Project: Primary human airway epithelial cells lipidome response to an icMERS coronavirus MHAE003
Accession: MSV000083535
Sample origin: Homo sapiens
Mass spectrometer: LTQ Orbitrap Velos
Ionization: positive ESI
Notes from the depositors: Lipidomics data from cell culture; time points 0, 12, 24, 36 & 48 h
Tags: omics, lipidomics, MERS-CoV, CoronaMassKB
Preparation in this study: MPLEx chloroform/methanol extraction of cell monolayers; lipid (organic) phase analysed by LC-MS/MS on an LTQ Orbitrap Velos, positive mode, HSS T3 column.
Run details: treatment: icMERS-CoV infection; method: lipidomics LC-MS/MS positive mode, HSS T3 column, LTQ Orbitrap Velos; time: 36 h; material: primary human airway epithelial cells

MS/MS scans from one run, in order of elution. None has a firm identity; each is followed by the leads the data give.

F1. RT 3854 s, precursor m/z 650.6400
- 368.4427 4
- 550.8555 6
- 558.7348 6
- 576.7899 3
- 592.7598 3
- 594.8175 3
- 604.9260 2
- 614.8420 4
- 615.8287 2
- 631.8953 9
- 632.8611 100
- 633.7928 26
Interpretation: Reads as inorganic or metal-containing ion.

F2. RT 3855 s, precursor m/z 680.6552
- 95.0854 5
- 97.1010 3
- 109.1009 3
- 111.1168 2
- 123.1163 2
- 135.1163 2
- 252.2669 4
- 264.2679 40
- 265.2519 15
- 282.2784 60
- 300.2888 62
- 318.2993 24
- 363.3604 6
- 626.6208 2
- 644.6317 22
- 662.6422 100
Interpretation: A weak lead: Cer 43:1;O3, C43H85NO4, [M+H]+.
Peak assignments: 662.6422 = C43H84NO3+ (loss of H2O) | 644.6317 = C43H82NO2+ (loss of 2 H2O) | 363.3604 = C25H47O+ | 318.2993 = C18H40NO3+ | 300.2888 = C18H38NO2+ | 282.2784 = C18H36NO+ | 265.2519 = C18H33O+ | 264.2679 = C18H34N+ | 252.2669 = C17H34N+ | 95.0854 = C7H11+

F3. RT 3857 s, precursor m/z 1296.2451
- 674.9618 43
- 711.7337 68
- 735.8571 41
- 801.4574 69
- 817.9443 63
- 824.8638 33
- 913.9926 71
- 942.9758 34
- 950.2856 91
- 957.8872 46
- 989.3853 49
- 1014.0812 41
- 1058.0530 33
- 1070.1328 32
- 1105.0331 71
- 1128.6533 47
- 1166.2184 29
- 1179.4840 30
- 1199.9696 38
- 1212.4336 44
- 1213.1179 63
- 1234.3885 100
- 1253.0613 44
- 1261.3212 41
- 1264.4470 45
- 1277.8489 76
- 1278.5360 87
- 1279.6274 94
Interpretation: Ion formula probably C84H163N2O6+. This ion alone may not settle the call. Much of the strong signal is not assigned to this ion.

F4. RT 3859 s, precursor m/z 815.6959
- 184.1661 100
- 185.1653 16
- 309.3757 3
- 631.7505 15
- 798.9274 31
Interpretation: Ion formula probably C47H96N2O6P+. Much of the strong signal is not assigned to this ion.

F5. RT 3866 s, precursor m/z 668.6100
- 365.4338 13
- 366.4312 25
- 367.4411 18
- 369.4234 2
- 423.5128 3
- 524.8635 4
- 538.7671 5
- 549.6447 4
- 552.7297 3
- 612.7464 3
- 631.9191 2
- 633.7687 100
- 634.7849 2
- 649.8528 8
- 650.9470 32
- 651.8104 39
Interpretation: Reads as inorganic or metal-containing ion.

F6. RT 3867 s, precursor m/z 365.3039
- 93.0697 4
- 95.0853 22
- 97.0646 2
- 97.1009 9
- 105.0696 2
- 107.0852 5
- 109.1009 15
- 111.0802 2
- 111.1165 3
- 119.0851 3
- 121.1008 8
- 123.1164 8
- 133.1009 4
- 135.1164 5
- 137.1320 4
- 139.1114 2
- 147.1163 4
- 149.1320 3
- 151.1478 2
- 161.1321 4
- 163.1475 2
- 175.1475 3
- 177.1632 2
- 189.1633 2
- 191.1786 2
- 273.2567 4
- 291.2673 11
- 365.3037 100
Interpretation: A weak lead: MG 20:2, C23H42O4, [M+H-H2O]+.
Peak assignments: 365.3037 = C23H41O3+ (precursor) | 291.2673 = C20H35O+ (loss of C3H6O2) | 273.2567 = C20H33+ (loss of C3H8O3) | 191.1786 = C14H23+ | 189.1633 = C14H21+ | 177.1632 = C13H21+ | 175.1475 = C13H19+ | 163.1475 = C12H19+ | 161.1321 = C12H17+ | 151.1478 = C11H19+ | 149.1320 = C11H17+ | 147.1163 = C11H15+ | 139.1114 = C9H15O+ | 137.1320 = C10H17+ | 135.1164 = C10H15+ | 133.1009 = C10H13+ | 123.1164 = C9H15+ | 121.1008 = C9H13+ | 119.0851 = C9H11+ | 111.1165 = C8H15+ | 111.0802 = C7H11O+ | 109.1009 = C8H13+ | 107.0852 = C8H11+ | 105.0696 = C8H9+ | 97.1009 = C7H13+ | 97.0646 = C6H9O+ | 95.0853 = C7H11+ | 93.0697 = C7H9+

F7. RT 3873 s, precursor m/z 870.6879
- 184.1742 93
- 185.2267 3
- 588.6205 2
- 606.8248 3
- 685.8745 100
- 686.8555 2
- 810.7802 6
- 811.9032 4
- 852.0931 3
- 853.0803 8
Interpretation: Ion formula probably C50H97NO8P+. This scan alone may not settle the call. Much of the strong signal is not assigned to this ion.

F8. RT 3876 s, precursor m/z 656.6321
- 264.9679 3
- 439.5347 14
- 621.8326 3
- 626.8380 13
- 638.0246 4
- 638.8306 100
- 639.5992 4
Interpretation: Ion formula probably C44H82NO2+. This scan alone may not settle the call. Much of the strong signal is not assigned to this ion.

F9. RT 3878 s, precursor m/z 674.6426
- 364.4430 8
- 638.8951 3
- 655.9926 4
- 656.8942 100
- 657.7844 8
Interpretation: Composition C44H84NO3+; not identified further. This scan alone may not settle the call. Much of the strong signal is not assigned to this ion.

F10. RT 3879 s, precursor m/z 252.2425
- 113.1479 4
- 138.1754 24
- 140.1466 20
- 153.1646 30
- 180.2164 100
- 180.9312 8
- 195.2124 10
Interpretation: Composition C15H30N3+; not identified further. This scan alone may not settle the call. Much of the strong signal is not assigned to this ion.

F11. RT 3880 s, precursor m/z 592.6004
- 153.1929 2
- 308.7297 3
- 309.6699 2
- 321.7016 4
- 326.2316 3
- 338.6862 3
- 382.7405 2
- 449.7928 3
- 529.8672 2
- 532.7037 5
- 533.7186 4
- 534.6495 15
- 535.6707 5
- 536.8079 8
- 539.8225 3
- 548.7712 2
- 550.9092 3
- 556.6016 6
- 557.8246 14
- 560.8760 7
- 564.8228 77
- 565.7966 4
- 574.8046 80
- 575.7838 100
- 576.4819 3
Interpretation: Reads as inorganic or metal-containing ion.

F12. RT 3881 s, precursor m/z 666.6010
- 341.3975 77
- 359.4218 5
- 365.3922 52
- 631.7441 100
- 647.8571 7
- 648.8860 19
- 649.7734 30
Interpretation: Composition C41H80NO5+; not identified further. This scan alone may not settle the call. Much of the strong signal is not assigned to this ion.

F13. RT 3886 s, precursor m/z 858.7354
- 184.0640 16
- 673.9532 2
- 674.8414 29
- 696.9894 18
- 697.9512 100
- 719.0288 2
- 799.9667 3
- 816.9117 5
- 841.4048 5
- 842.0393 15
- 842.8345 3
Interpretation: Ion formula probably C50H100NO9+. Much of the strong signal is not assigned to this ion.

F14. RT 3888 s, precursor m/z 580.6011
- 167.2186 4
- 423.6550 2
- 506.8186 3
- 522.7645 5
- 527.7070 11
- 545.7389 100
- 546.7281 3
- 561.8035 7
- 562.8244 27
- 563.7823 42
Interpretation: Composition C38H78NO2+; not identified further. This scan alone may not settle the call. Much of the strong signal is not assigned to this ion.

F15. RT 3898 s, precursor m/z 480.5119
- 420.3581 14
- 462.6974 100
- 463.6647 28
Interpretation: Ion formula probably C32H66NO+.

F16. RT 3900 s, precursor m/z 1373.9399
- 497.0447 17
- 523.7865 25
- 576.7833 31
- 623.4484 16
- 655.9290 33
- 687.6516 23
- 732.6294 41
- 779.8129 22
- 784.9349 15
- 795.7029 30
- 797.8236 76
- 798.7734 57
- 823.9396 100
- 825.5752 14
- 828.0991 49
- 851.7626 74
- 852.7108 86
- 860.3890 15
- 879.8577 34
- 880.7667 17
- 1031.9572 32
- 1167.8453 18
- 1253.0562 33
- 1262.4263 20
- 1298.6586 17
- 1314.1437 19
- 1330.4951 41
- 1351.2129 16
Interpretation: Ion formula probably C75H139O17P2+. This ion alone may not settle the call. Much of the strong signal is not assigned to this ion.

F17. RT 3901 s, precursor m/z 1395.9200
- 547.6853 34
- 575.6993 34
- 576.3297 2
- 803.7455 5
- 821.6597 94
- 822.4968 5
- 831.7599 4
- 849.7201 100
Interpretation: Ion formula probably C75H138NaO17P2+. This scan alone may not settle the call. Much of the strong signal is not assigned to this ion.

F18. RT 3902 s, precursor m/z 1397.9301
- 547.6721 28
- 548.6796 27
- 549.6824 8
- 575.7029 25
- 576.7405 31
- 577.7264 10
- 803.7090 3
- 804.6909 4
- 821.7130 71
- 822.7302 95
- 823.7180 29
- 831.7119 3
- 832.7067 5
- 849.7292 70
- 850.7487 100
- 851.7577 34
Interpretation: Ion formula probably C75H138NaO17P2+. What was isolated is the M+2 isotope of that ion.

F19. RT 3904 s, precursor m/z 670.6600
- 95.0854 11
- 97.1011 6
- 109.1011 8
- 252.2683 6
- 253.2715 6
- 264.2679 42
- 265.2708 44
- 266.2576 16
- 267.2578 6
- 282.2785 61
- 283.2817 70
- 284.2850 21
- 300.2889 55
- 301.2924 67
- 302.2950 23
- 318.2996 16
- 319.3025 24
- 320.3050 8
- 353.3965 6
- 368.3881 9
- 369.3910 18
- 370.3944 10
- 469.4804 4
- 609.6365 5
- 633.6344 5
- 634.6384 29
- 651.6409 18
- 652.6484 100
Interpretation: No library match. No confident formula. Precursor loses 2 H2O to 634.6384. Low-mass fragments fit 109.1011 C8H13+, 97.1011 C7H13+, 95.0854 C7H11+.
